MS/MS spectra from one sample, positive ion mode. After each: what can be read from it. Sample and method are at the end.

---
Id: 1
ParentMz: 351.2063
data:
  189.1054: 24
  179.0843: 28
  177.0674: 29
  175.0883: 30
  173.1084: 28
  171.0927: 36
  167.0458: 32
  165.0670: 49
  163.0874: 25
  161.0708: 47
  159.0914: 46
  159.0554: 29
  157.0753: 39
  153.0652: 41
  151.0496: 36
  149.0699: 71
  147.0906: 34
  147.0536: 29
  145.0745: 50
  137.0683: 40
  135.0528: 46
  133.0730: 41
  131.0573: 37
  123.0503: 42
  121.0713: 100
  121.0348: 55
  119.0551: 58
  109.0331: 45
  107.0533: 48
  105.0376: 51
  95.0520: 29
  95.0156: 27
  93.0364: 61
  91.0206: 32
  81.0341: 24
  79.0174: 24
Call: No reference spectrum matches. No formula scored well. Low-mass fragments fit 79.0174 C5H3O+. Elutes at 215 s.

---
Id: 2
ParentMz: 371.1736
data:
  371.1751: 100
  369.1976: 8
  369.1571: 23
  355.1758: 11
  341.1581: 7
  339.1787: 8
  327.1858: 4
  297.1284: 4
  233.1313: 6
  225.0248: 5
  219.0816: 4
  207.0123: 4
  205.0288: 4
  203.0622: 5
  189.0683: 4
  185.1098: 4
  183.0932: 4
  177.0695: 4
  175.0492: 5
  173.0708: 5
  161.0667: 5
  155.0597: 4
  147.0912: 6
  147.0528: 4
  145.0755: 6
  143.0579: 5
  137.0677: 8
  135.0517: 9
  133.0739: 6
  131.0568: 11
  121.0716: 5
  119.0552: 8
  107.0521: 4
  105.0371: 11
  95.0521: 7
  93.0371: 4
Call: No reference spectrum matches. No formula scored well. Elutes at 208 s.

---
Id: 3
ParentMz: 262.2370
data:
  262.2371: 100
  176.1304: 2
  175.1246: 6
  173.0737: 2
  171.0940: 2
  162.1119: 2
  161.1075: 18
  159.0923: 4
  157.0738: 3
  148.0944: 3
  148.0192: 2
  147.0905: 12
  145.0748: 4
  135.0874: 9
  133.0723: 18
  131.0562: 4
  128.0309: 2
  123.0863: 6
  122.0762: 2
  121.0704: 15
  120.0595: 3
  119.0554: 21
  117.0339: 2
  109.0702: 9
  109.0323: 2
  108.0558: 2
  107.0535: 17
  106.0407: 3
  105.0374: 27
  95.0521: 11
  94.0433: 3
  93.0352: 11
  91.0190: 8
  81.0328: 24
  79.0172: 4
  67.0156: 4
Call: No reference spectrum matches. No formula scored well. Elutes at 204 s.

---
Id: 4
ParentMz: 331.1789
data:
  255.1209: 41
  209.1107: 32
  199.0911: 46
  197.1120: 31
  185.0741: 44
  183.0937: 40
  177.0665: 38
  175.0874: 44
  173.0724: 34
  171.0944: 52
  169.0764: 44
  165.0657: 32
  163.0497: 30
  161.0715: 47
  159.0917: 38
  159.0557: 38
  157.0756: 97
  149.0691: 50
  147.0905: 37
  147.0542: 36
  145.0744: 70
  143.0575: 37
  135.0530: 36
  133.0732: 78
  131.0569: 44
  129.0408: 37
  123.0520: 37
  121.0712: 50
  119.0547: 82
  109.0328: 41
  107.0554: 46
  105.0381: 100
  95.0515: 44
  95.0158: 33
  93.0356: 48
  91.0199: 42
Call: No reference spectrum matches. No formula scored well. Low-mass fragments fit 169.0764 C11H9N2+, 157.0756 C10H9N2+. Elutes at 186 s.

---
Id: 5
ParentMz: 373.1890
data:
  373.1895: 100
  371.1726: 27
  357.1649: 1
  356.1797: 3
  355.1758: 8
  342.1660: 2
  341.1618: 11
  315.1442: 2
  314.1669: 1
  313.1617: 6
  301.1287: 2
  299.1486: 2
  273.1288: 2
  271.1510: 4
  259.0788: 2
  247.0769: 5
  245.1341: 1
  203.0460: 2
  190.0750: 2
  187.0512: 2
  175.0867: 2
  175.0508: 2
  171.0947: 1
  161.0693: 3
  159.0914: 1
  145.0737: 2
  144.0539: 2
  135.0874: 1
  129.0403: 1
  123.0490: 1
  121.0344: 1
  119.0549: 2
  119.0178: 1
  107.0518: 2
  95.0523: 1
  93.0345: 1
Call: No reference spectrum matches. No formula scored well. Losses from the precursor: CH4O to 341.1618. Elutes at 199 s.

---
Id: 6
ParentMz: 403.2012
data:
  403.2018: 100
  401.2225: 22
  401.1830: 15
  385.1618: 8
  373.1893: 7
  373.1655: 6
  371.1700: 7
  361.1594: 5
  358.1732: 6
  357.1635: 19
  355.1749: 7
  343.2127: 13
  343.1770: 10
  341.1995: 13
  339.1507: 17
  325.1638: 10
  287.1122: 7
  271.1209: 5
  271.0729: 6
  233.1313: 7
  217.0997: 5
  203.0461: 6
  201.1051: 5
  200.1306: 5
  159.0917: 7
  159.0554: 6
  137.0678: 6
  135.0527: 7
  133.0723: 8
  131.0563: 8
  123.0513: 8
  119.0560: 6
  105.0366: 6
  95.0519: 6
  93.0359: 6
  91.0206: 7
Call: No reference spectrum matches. No formula scored well. Losses from the precursor: CH2O to 373.1893. Elutes at 199 s.

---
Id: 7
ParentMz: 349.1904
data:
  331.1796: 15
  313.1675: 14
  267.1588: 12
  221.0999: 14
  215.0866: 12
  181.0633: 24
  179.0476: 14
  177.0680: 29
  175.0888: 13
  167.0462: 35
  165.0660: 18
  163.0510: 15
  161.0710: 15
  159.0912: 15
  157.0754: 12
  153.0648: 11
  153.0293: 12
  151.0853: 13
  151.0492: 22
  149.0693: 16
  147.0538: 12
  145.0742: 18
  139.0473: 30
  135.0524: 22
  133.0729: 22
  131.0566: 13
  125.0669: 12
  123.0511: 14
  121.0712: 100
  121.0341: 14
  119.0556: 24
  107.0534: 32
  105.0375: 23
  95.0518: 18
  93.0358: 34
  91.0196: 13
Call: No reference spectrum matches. No formula scored well. Losses from the precursor: H2O to 331.1796, 2 H2O to 313.1675. Elutes at 207 s.

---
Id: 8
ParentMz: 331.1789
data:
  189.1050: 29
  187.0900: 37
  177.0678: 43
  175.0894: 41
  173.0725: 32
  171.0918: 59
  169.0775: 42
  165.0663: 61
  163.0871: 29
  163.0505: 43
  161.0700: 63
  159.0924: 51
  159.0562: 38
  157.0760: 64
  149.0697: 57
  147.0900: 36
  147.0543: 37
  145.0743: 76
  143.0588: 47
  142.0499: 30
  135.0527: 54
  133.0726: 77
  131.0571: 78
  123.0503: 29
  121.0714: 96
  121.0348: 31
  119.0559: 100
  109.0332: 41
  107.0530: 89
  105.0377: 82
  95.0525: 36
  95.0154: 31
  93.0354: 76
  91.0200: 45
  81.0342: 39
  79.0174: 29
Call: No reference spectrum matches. No formula scored well. Low-mass fragments fit 171.0918 C11H11N2+, 157.0760 C10H9N2+, 142.0499 C6H8NO3+, 79.0174 C5H3O+. Elutes at 209 s.

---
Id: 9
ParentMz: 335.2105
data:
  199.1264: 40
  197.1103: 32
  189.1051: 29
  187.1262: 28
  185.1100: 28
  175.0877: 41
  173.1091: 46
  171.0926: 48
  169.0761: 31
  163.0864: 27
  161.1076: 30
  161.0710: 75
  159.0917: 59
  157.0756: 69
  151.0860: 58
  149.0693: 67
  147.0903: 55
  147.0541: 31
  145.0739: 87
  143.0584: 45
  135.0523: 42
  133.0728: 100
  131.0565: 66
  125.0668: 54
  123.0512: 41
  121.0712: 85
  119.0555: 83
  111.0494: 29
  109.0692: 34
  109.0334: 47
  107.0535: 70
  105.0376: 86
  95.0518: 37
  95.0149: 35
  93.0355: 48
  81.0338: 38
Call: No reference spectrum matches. No formula scored well. Low-mass fragments fit 161.1076 C10H13N2+, 157.0756 C10H9N2+, 81.0338 C5H5O+. Elutes at 213 s.

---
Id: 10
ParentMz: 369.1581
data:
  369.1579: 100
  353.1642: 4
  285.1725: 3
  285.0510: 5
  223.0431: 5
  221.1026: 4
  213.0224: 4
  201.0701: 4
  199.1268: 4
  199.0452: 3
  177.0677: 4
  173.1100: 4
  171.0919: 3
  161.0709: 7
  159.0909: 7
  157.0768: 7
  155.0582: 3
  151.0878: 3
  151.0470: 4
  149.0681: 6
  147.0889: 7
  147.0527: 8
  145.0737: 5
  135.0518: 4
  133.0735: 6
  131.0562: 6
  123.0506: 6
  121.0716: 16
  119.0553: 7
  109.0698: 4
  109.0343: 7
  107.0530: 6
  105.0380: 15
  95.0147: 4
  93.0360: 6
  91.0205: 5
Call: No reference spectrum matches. No formula scored well. Low-mass fragments fit 171.0919 C11H11N2+. Elutes at 206 s.

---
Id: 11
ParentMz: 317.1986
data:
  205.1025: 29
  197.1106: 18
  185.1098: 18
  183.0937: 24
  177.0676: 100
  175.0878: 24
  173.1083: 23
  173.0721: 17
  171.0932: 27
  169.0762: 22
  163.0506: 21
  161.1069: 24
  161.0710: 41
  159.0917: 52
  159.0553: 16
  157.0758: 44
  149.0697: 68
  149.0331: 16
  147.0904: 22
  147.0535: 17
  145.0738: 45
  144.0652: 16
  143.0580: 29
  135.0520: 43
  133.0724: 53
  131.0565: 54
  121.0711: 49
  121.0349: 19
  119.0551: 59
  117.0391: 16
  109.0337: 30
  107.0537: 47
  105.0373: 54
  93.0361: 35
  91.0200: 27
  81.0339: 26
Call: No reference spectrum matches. No formula scored well. Low-mass fragments fit 161.1069 C10H13N2+, 157.0758 C10H9N2+, 81.0339 C5H5O+. Elutes at 220 s.

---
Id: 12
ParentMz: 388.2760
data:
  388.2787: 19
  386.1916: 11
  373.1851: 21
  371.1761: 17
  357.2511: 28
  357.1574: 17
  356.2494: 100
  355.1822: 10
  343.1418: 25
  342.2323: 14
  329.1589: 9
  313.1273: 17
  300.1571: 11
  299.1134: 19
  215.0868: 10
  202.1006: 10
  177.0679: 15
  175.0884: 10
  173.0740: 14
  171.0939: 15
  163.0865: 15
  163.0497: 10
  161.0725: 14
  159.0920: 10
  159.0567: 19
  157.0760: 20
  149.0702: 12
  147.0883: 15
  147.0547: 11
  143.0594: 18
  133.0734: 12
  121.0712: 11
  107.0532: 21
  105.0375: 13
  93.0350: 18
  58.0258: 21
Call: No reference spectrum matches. No formula scored well. Losses from the precursor: CH4O to 356.2494, C2H6O to 342.2323. Low-mass fragments fit 157.0760 C10H9N2+. Elutes at 195 s.

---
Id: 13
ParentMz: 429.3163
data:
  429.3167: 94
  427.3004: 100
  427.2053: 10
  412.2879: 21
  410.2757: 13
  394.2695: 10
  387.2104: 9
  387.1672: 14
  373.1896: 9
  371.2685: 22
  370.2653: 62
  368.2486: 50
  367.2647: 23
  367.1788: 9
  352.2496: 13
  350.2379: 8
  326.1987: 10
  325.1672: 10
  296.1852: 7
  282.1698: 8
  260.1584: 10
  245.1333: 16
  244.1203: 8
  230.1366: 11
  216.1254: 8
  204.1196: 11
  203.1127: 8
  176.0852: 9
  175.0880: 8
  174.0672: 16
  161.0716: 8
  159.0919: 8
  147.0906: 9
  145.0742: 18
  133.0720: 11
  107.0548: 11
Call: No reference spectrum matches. Tentative formulas, best first: C31H41O+ (score 0.51, explains 33%). Elutes at 203 s.

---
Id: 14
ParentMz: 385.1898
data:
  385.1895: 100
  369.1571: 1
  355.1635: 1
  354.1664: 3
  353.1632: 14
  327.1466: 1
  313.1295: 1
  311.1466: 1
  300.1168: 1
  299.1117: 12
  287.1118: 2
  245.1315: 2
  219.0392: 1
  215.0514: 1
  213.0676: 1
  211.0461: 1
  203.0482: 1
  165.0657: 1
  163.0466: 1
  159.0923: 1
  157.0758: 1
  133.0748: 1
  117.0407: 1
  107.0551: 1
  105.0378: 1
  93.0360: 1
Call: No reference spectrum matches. No formula scored well. Losses from the precursor: CH4O to 353.1632. Low-mass fragments fit 157.0758 C10H9N2+. Elutes at 204 s.

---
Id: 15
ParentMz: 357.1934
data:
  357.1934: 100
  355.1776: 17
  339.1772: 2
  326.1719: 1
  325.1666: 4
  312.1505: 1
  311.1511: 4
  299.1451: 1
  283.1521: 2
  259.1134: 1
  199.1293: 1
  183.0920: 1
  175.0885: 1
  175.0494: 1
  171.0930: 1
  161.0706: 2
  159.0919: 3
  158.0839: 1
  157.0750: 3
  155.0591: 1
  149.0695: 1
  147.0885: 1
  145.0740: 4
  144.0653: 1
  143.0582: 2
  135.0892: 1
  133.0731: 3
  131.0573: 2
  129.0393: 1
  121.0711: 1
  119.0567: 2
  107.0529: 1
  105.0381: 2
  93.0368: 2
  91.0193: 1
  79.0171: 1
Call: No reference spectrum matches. Tentative formulas, best first: C19H25N4O3+ (score 0.13, explains 53%). Losses from the precursor: CH4O to 325.1666, C2H6O to 311.1511. Low-mass fragments fit 144.0653 C6H10NO3+. Elutes at 211 s.

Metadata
Source: Sarcophyton glaucum
MS platform: maXis
Run details: extract: dichloromethane-methanol (1:1); material: soft coral tissue, dried; method: C18 reverse phase, ESI positive, maXis; latitude and longitude as deposited: 7.21 N, 134.38 E; genotype: clade D
Study: Sarcophyton coral samples from Palau
MassIVE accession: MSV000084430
